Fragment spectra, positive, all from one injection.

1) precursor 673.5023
335.2167 (5)  337.2324 (160)(C18H34NaO4+)  337.2709 (11)(C21H37O3+)  393.2584 (48)(C21H38NaO5+)  673.4962 (1000)(C39H70NaO7+ precursor)
What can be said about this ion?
C39H70NaO7+; most likely C39H70O7 as [M+Na]+. No structure assigned. tR 8.7 min. Energy setting: 27.

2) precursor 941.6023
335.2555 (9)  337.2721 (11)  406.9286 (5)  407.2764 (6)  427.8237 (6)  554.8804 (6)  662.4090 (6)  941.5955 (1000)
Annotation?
Best ion formula, uncertain: C56H84NaO10+. The selected precursor is its M+2 isotope peak. tR 8.6 min. Energy setting: 27.

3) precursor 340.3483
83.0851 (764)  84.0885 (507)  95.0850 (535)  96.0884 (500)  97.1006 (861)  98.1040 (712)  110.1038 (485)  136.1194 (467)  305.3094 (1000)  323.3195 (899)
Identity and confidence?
Precursor loses NH3 to 323.3195, H2O + NH3 to 305.3094. Low-mass fragments fit 97.1006 C7H13+, 95.0850 C7H11+, 83.0851 C6H11+. tR 8.6 min. Energy setting: 27.

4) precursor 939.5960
219.1726 (5)(C15H23O+)  661.4029 (15)(C39H58NaO7+)  939.5889 (1000)(C56H84NaO10+ precursor)
Annotation?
Best ion formula, uncertain: C56H84NaO10+. tR 8.6 min. Energy setting: 27.
Chance of each structure for C56H84O10 [M+Na]+: 0.35 CC(C)(C)c1cc(CCC(=O)OCC(CO)(COC(=O)CCc2cc(C(C)(C)C)c(O)c(C(C)(C)C)c2)COC(=O)CCc2cc(C(C)(C)C)c(O)c(C(C)(C)C)c2)cc(C(C)(C)C)c1O; 0.65 not listed

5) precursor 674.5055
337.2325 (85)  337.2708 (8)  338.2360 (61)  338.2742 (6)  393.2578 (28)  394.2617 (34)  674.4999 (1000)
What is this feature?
Best ion formula, uncertain: C39H70NaO7+. tR 8.7 min. Energy setting: 27.

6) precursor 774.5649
184.0720 (1000)(C5H15NO4P+)  756.5481 (40)(C42H79NO8P+ (loss of H2O))
Which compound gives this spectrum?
C42H81NO9P+; most likely C42H80NO9P as [M+H]+. No structure assigned. Class: Glycerophospholipids. tR 8.6 min. Energy setting: 27.

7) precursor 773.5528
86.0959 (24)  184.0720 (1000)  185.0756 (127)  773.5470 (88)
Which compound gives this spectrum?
Probably PC 34:3;O, C42H78NO9P, as [M+H]+. The selected precursor is its M+1 isotope peak. tR 8.7 min. Energy setting: 27.

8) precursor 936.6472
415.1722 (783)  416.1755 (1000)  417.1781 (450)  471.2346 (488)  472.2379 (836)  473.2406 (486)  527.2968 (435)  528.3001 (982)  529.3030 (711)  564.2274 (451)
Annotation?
Best ion formula, uncertain: C56H88NO10+. The selected precursor is its M+2 isotope peak. tR 8.6 min. Energy setting: 27.

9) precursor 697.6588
360.3209 (1000)(C22H43NNaO+)
What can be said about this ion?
Best ion formula, uncertain: C44H86N2NaO2+. tR 8.6 min. Energy setting: 27.

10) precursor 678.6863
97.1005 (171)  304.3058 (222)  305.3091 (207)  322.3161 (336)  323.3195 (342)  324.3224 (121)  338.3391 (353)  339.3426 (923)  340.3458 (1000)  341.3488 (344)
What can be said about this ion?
Low-mass fragments fit 97.1005 C7H13+. tR 8.6 min. Energy setting: 27.

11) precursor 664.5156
95.0851 (42)(C7H11+)  99.0799 (44)(C6H11O+)  109.1005 (41)(C8H13+)  130.0492 (40)  147.0754 (44)  275.1983 (67)(C18H27O2+)  293.2089 (1000)(C18H29O3+)  337.2713 (556)(C21H37O3+)  367.2450 (209)(C21H35O5+)  629.4733 (363)(C39H65O6+ (loss of H2O + NH3))
Identity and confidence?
Best ion formula, uncertain: C39H70NO7+. tR 8.6 min. Energy setting: 27.

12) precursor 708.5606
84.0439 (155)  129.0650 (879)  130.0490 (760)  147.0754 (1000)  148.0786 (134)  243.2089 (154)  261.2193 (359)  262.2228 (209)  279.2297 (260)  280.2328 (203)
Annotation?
Low-mass fragments fit 147.0754 C5H11N2O3+, 130.0490 C5H8NO3+, 129.0650 C5H9N2O2+, 84.0439 C4H6NO+. Possible markers: 84.0439 (glutamate or glutamine fragment). tR 8.6 min. Energy setting: 27.

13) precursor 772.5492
86.0960 (26)  184.0720 (1000)(C5H15NO4P+)  772.5430 (68)(C42H79NO9P+ precursor)
Identity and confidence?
Probably PC 34:3;O, C42H78NO9P, as [M+H]+. tR 8.7 min. Energy setting: 27.

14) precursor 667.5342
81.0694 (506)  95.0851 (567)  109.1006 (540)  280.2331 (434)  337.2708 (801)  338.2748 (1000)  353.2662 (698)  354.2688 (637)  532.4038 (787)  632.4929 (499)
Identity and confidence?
Best ion formula, uncertain: C39H72NO7+. The selected precursor is its M+1 isotope peak. tR 8.6 min. Energy setting: 27.

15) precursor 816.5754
86.0959 (38)  184.0720 (1000)(C5H15NO4P+)
Best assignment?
Probably PC 36:3;O2, C44H82NO10P, as [M+H]+. tR 8.7 min. Energy setting: 27.

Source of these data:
Organism or sample type: Helicoverpa armigera
Acquired on: Thermo Fusion Tribrid Orbitrap
Medium: artificial diet
Material: whole larvae
Treatment: artificial diet (control)
Time: early response (0.5-6 h)
Method: positive mode
Run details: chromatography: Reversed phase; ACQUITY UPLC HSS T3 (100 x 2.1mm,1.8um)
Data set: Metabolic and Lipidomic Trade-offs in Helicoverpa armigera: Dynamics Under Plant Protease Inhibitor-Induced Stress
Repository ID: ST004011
